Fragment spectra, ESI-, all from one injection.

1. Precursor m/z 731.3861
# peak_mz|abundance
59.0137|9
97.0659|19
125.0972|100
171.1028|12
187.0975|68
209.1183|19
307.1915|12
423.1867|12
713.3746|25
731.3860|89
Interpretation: Fragments with one fitting formula: 171.1028 C9H15O3-, 125.0972 C8H13O-, 97.0659 C6H9O-, 59.0137 C2H3O2-. Collision energy 27.5.

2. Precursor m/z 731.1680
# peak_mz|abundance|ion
57.0345|12|C3H5O-
59.0138|7|C2H3O2-
85.0295|100|C4H5O2-
128.0355|7|
129.0195|18|C5H5O4-
135.0453|10|C8H7O2-
147.0300|22|C5H7O5-
191.0198|46|C6H7O7-
197.0455|24|C9H9O5-
359.0980|17|
Interpretation: Likely formula C30H36O21 ([M-H]-, ion C30H35O21-). Collision energy 27.5.

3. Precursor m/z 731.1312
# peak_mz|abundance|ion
57.0345|12|C3H5O-
59.0138|5|C2H3O2-
85.0295|100|C4H5O2-
111.0089|5|C5H3O3-
129.0195|10|C5H5O4-
147.0300|14|C5H7O5-
191.0197|40|C6H7O7-
209.0302|55|C6H9O8-
359.0619|39|C14H15O11-
371.0611|6|
Interpretation: Tentative composition C29H31O22-. Collision energy 27.5.

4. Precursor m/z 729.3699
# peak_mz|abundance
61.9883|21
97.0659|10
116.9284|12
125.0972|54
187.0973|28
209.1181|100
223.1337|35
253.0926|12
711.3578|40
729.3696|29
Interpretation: Fragments with one fitting formula: 125.0972 C8H13O-, 97.0659 C6H9O-. Collision energy 27.5.

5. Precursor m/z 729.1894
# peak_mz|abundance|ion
85.0295|100|C4H5O2-
129.0194|67|C5H5O4-
133.0296|17|C8H5O2-
135.0453|54|C8H7O2-
147.0300|50|C5H7O5-
161.0244|76|C9H5O3-
173.0091|58|C6H5O6-
179.0349|31|C9H7O4-
353.0512|88|C15H13O10-
375.0331|73|
Interpretation: Tentative composition C31H37O20-. Collision energy 27.5.

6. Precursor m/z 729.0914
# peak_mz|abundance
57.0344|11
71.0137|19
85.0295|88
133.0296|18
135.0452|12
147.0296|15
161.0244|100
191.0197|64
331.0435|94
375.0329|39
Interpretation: Fragments with one fitting formula: 85.0295 C4H5O2-, 71.0137 C3H3O2-, 57.0344 C3H5O-. Collision energy 27.5.

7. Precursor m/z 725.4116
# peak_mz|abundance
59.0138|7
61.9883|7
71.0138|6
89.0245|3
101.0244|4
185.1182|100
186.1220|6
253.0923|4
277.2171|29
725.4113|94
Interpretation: Fragments with one fitting formula: 71.0138 C3H3O2-, 59.0138 C2H3O2-. Collision energy 27.5.

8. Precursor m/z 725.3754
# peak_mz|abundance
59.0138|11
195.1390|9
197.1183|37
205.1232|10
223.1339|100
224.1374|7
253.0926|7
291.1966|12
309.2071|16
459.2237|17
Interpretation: Ranked ion formulas (unconfirmed): C37H57O14-, score 0.86. Under C37H57O14-: main product ions: 459.2237 C22H35O10-, 309.2071 C18H29O4-, 291.1966 C18H27O3-, 253.0926 C9H17O8-, 223.1339 C13H19O3-, 205.1232 C13H17O2-, 197.1183 C11H17O3-, 195.1390 C12H19O2-, 59.0138 C2H3O2-. Collision energy 27.5.

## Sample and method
Species named by the depositors: Begonia cucullata
Mass spectrometer: Q Exactive
Project: Reference metabolome of Begonia cucullata, several tissues, redundant spectra removed
